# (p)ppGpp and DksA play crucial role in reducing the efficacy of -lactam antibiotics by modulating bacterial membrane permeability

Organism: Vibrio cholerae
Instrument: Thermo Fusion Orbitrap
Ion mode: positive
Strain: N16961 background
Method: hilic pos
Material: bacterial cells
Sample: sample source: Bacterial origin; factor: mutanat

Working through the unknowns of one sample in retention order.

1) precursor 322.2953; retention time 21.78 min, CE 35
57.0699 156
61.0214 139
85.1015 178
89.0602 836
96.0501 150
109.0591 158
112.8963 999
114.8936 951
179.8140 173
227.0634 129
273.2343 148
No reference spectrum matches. No formula scored well. The spectrum may be mixed.

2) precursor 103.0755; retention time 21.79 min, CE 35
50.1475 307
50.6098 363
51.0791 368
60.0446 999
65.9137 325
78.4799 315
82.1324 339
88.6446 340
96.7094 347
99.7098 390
C5H11O2+; most likely C5H10O2 as [M+H]+. No structure assigned. Much of the strong signal is not assigned to this ion.

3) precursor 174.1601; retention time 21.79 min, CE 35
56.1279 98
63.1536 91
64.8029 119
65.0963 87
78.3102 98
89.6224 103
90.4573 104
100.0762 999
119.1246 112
C8H20N3O+; most likely C8H19N3O as [M+H]+. No structure assigned. Class: Carboxylic acids and derivatives.
Annotated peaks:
100.0762: C5H10NO+ loss of C3H10N2

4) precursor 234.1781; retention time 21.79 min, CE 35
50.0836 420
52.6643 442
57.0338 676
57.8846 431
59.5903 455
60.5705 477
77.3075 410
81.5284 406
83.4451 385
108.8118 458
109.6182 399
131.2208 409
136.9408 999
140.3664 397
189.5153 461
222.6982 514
Ion formula C12H25O4+; adduct and structure open. What was isolated is the M+1 isotope of that ion. The spectrum may be mixed.

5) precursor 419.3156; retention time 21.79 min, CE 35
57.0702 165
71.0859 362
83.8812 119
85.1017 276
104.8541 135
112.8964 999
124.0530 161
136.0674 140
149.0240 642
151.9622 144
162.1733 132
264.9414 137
Ion formula C26H43O4+; adduct and structure open. This scan alone may not settle the call. Much of the strong signal is not assigned to this ion.

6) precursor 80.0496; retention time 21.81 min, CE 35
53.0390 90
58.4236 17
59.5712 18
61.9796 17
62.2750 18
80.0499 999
Ion formula C5H6N+; adduct and structure open. This scan alone may not settle the call.
Annotated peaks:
53.0390: C4H5+ loss of HCN
80.0499: C5H6N+ (precursor)

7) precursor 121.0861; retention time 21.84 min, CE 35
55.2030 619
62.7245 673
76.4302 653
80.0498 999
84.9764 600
Ion formula C5H13O3+; adduct and structure open. This scan alone may not settle the call. Much of the strong signal is not assigned to this ion.

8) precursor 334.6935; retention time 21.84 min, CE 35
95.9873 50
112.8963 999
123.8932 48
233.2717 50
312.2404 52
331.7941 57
Reads as inorganic or metal-containing ion.

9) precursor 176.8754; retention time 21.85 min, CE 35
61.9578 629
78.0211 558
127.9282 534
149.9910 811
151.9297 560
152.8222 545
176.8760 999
Reads as inorganic or metal-containing ion.

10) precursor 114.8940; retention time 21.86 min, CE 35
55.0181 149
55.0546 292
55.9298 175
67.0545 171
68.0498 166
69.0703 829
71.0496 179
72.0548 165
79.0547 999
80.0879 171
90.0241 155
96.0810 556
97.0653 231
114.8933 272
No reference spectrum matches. No formula scored well.

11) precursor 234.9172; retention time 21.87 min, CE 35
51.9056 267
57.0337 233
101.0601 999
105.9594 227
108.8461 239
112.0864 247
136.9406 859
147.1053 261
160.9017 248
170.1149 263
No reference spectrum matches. No formula scored well. Mass differences fit H3PO4 to 136.9406. The spectrum may be mixed.

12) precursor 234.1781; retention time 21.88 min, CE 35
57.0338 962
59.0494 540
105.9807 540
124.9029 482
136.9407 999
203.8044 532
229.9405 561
Ion formula C12H25O4+; adduct and structure open. What was isolated is the M+1 isotope of that ion. The spectrum may be mixed.

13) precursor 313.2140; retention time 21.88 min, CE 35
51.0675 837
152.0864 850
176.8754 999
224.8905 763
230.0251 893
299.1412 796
Ion formula C16H34KO3+; adduct and structure open. Another ion of the same compound would help confirm this. Much of the strong signal is not assigned to this ion.

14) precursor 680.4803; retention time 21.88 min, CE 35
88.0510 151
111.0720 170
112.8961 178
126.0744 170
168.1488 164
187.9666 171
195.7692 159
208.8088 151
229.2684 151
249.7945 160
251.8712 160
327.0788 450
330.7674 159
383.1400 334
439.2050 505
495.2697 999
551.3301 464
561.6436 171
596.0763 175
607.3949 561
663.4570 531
[M+NH4]+ of C42H63O4P; best candidate, uncertain: Tris(2,4-di-tert-butylphenyl)phosphate, CC(C)(C)c1ccc(OP(=O)(Oc2ccc(C(C)(C)C)cc2C(C)(C)C)Oc2ccc(C(C)(C)C)cc2C(C)(C)C)c(C(C)(C)C)c1. This scan alone may not settle the call.
Chance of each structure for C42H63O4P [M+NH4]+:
Tris(2,4-di-tert-butylphenyl)phosphate, CC(C)(C)c1ccc(OP(=O)(Oc2ccc(C(C)(C)C)cc2C(C)(C)C)Oc2ccc(C(C)(C)C)cc2C(C)(C)C)c(C(C)(C)C)c1: 0.53
none of these: 0.47
Annotated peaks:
327.0788: C18H16O4P+
439.2050: C26H32O4P+
495.2697: C30H40O4P+ loss of C12H27N
551.3301: C34H48O4P+ loss of C8H19N
607.3949: C38H56O4P+ loss of C4H11N
663.4570: C42H64O4P+ loss of NH3

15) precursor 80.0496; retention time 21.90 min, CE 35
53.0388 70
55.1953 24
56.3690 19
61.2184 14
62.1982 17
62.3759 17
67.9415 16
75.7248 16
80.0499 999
Ion formula C5H6N+; adduct and structure open. This scan alone may not settle the call.

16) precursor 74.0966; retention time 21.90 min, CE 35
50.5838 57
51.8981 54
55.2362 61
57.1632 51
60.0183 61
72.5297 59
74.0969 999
Tentative composition C4H12N+. Possibly formed in the source.
